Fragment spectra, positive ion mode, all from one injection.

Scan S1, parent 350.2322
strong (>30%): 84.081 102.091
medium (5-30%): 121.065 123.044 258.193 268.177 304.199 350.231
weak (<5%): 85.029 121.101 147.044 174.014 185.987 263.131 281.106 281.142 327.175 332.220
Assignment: Ion formula probably C20H32NO4+. Confidence 0.78. Energy setting: 30.
Assigned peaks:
  350.231 precursor
  147.044 C9H7O2+
  123.044 C7H7O2+
  121.101 C9H13+
  121.065 C8H9O+
  102.091 C5H12NO+
  84.081 C5H10N+

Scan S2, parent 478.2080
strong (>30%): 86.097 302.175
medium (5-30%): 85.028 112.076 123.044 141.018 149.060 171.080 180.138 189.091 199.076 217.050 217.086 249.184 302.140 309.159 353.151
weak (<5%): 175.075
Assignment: Ion formula probably C24H32NO9+. Confidence 0.59. Energy setting: 40.
Assigned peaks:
  302.175 C18H24NO3+ (C6H8O6 lost)
  302.140 C17H20NO4+ (C7H12O5 lost)
  217.086 C13H13O3+
  217.050 C12H9O4+
  199.076 C13H11O2+
  189.091 C12H13O2+
  180.138 C11H18NO+
  175.075 C11H11O2+
  171.080 C12H11O+
  149.060 C9H9O2+
  141.018 C6H5O4+
  123.044 C7H7O2+
  112.076 C6H10NO+
  86.097 C5H12N+
  85.028 C4H5O2+

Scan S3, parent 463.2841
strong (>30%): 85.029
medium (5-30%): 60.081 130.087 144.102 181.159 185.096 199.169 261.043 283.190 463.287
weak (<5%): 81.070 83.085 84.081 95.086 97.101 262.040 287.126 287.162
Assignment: Tentative formulas, best first: C22H43N2O6S+ (82% of fragment height). By mass alone: 144.102 C7H14NO2+, 130.087 C6H12NO2+, 85.029 C4H5O2+, 60.081 C3H10N+. Commonly read as 85.029 (the acylcarnitine marker), though other structures fit. Energy setting: 40.

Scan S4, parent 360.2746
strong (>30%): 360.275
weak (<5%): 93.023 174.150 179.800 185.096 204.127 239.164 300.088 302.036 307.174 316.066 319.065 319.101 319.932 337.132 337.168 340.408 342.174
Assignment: Composition C19H38NO5+; not identified further. A better scan would help confirm this. Energy setting: 10.

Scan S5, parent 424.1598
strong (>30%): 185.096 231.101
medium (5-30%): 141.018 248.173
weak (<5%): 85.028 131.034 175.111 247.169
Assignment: [M+NH4]+ of C20H22O9; a weak lead is Naproxen Glucuronide, COc1ccc2cc(C(C)C(=O)OC3OC(C(=O)O)C(O)C(O)C3O)ccc2c1 or something close to it. Confidence 0.65. Energy setting: 30.
Assigned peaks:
  231.101 C14H15O3+ (C6H11NO6 lost)
  185.096 C13H13O+
  141.018 C6H5O4+
  85.028 C4H5O2+
Candidates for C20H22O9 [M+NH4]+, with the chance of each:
  Naproxen Glucuronide, COc1ccc2cc(C(C)C(=O)OC3OC(C(=O)O)C(O)C(O)C3O)ccc2c1 (65%)
  none of these (35%)

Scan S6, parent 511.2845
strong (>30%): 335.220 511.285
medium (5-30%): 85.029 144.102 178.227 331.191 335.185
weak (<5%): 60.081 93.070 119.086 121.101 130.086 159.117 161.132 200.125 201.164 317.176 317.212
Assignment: By mass alone: 161.132 C12H17+, 159.117 C12H15+, 144.102 C7H14NO2+, 130.086 C6H12NO2+, 121.101 C9H13+, 119.086 C9H11+, 93.070 C7H9+, 85.029 C4H5O2+, 60.081 C3H10N+. Commonly read as 85.029 (the acylcarnitine marker), though other structures fit. Energy setting: 25.

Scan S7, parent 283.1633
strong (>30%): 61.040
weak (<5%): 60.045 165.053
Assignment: Tentative formulas, best first: C12H24N2NaO4+ (78% of fragment height). Energy setting: 30.

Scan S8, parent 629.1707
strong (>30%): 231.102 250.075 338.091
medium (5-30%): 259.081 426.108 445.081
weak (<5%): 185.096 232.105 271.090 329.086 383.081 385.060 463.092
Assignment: Tentative formulas, best first: C26H30N4NaO13+ (100% of fragment height). Energy setting: 20.

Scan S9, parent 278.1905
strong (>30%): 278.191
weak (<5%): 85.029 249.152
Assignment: Ion formula probably C20H24N+. A better scan would help confirm this. Energy setting: 20.

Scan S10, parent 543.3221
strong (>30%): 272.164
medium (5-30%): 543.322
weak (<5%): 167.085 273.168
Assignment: Ion formula probably C34H43N2O4+. Class: Quinolines and derivatives. Confidence 0.85. Energy setting: 10.
Assigned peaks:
  543.322 precursor
  272.164 C17H22NO2+

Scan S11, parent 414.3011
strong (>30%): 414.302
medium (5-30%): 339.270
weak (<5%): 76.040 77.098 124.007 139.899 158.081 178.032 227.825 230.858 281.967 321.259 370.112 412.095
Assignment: Ion formula probably C26H40NO3+. Energy setting: 10.

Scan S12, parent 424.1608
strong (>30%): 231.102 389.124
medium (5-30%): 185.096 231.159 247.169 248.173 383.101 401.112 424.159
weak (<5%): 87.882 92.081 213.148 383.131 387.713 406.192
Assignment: [M+NH4]+ of C20H22O9; a weak lead is Naproxen Glucuronide, COc1ccc2cc(C(C)C(=O)OC3OC(C(=O)O)C(O)C(O)C3O)ccc2c1 or something close to it. Confidence 0.50. Energy setting: 10.
Assigned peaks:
  424.159 precursor
  389.124 C20H21O8+ (H2O + NH3 lost)
  247.169 C16H23O2+ (C4H3NO7 lost)
  231.102 C14H15O3+ (C6H11NO6 lost)
  213.148 C12H21O3+
  185.096 C13H13O+
Candidates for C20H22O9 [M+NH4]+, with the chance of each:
  Naproxen Glucuronide, COc1ccc2cc(C(C)C(=O)OC3OC(C(=O)O)C(O)C(O)C3O)ccc2c1 (39%)
  COc1cccc2cc(C(C)C(=O)OC3OC(C(=O)O)C(O)C(O)C3O)ccc12 (7%)
  COc1ccc2cc(C(C)C(=O)OC3C(C(=O)O)OC(O)C(O)C3O)ccc2c1 (4%)
  COc1ccc2cc(C(C)C(=O)OC3C(O)OC(C(=O)O)C(O)C3O)ccc2c1 (3%)
  none of these (47%)

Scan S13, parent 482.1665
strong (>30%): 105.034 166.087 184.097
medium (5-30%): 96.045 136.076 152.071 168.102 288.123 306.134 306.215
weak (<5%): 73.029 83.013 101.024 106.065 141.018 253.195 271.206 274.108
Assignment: Tentative formulas, best first: C22H28NO11+ (97% of fragment height). If right, neutral C22H24O11, [M+NH4]+. Assuming C22H28NO11+: main product ions: 306.134 C16H20NO5+, 288.123 C16H18NO4+, 274.108 C15H16NO4+, 184.097 C9H14NO3+, 168.102 C9H14NO2+, 166.087 C9H12NO2+, 152.071 C8H10NO2+, 105.034 C7H5O+, 83.013 C4H3O2+. Mass differences fit C6H8O6 to 306.134. Energy setting: 40.

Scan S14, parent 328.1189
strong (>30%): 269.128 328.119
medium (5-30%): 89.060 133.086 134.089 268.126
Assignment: Composition C13H23NNaO5S+; not identified further. Another ion of the same compound would help confirm this. Energy setting: 10.

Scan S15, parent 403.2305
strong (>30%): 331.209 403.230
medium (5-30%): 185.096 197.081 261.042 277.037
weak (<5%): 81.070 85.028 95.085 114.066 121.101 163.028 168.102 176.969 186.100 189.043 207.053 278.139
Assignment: Ion C18H36NaO8+, likely [M+Na]+ of C18H36O8; structure open. A better scan would help confirm this. Confidence 0.90. Energy setting: 30.
Assigned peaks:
  403.230 precursor
  331.209 C15H32NaO6+ (C3H4O2 lost)
  197.081 C10H13O4+
  185.096 C13H13O+
Candidates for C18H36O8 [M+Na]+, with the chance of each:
  CCC(C)COCCOCCOCCOCCOCCOCCC(=O)O (27%)
  CCCCCOCCOCCOCCOCCOCCOCCC(=O)O (24%)
  none of these (49%)

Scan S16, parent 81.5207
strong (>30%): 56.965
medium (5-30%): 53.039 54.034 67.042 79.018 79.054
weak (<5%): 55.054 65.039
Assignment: Not annotated. Energy setting: 30.

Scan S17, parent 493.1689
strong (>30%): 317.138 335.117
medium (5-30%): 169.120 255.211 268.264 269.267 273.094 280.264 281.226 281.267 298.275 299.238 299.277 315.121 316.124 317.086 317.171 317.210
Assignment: Ion C22H30NaO11+, likely [M+Na]+ of C22H30O11; structure open. Energy setting: 30.

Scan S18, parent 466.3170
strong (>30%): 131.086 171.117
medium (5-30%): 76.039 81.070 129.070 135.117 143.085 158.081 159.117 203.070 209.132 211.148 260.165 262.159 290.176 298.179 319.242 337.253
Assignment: [M+H]+ of C26H43NO6; probably glycocholic acid, CC(CCC(=O)NCC(=O)O)C1CCC2C3C(O)CC4CC(O)CCC4(C)C3CC(O)C12C or a near isomer. Class: Steroids and steroid derivatives. Confidence 0.81. Energy setting: 40.
Assigned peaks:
  337.253 C24H33O+ (C2H11NO5 lost)
  319.242 C24H31+ (C2H13NO6 lost)
  290.176 C17H24NO3+ (C9H20O3 lost)
  260.165 C16H22NO2+
  211.148 C16H19+
  209.132 C16H17+
  171.117 C13H15+
  159.117 C12H15+
  158.081 C7H12NO3+
  143.085 C11H11+
  135.117 C10H15+
  131.086 C10H11+
  129.070 C10H9+
  81.070 C6H9+
  76.039 C2H6NO2+
Candidates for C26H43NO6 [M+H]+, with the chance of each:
  glycohyocholic acid, CC(CCC(=O)NCC(=O)O)C1CCC2C3C(O)C(O)C4CC(O)CCC4(C)C3CCC12C (8%)
  glycocholic acid, CC(CCC(=O)NCC(=O)O)C1CCC2C3C(O)CC4CC(O)CCC4(C)C3CC(O)C12C (5%)
  none of these (87%)

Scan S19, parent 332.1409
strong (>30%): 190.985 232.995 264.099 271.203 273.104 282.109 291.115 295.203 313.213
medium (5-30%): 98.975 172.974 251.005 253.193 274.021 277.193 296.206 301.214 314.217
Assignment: Unknown. Energy setting: 15.

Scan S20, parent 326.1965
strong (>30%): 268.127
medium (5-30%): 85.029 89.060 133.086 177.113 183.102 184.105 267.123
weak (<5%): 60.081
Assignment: Mass differences fit C3H9N to 267.123. By mass alone: 133.086 C6H13O3+, 89.060 C4H9O2+, 85.029 C4H5O2+. Commonly read as 133.086 (polyethylene glycol unit), 89.060 (polyethylene glycol unit), though other structures fit. Energy setting: 10.

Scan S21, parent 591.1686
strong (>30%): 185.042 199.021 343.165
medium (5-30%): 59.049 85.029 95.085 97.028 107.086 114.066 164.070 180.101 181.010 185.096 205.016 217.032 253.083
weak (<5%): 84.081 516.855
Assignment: Ion formula probably C26H32NaO14+. Confidence 0.80. Energy setting: 50.
Assigned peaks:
  253.083 C14H14NaO3+
  217.032 C6H10NaO7+
  199.021 C6H8NaO6+
  185.096 C13H13O+
  185.042 C6H10NaO5+
  181.010 C6H6NaO5+
  107.086 C8H11+
  97.028 C5H5O2+
  95.085 C7H11+
  85.029 C4H5O2+
  59.049 C3H7O+

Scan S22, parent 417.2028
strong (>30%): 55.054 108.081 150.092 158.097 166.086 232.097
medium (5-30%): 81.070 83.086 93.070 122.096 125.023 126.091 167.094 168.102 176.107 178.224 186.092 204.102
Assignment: Composition C22H29N2O6+; not identified further. A better scan would help confirm this. Confidence 0.97. Energy setting: 50.
Assigned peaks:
  232.097 C13H14NO3+ (C9H15NO3 lost)
  204.102 C12H14NO2+
  186.092 C12H12NO+
  176.107 C11H14NO+
  168.102 C9H14NO2+
  167.094 C9H13NO2+•
  166.086 C9H12NO2+
  158.097 C11H12N+
  150.092 C9H12NO+
  126.091 C7H12NO+
  125.023 C6H5O3+
  122.096 C8H12N+
  108.081 C7H10N+
  93.070 C7H9+
  83.086 C6H11+
  81.070 C6H9+
  55.054 C4H7+

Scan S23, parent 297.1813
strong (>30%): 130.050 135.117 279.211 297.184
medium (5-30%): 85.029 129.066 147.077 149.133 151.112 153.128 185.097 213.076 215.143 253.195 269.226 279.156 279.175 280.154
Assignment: Ion C15H25N2O4+, likely [M+H]+ of C15H24N2O4; structure open. Class: Carboxylic acids and derivatives. Confidence 0.85. Energy setting: 10.
Assigned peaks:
  297.184 precursor
  185.097 C13H13O+ (C2H12N2O3 lost)
  153.128 C10H17O+ (C5H8N2O3 lost)
  151.112 C10H15O+ (C5H10N2O3 lost)
  149.133 C11H17+ (C4H8N2O4 lost)
  147.077 C5H11N2O3+ (C10H14O lost)
  135.117 C10H15+ (C5H10N2O4 lost)
  130.050 C5H8NO3+ (C10H17NO lost)
  129.066 C5H9N2O2+ (C10H16O2 lost)
  85.029 C4H5O2+

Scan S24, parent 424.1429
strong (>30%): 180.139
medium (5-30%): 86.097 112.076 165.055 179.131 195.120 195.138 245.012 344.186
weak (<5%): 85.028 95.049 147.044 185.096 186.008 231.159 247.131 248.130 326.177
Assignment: Tentative formulas, best first: C20H26NO7S+ (88% of fragment height). By mass alone: 112.076 C6H10NO+, 86.097 C5H12N+. Energy setting: 30.

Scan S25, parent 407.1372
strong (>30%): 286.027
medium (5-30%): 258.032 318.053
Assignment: Likely Amlodipine metabolite M9, CCOC(=O)c1c(COCCN)nc(C)c(C(=O)OC)c1-c1ccccc1Cl (C20H23ClN2O5, [M+H]+). Some main peaks are unassigned, so the spectrum may be mixed. Energy setting: 40.

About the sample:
Organism listed for the study: Homo sapiens
Study: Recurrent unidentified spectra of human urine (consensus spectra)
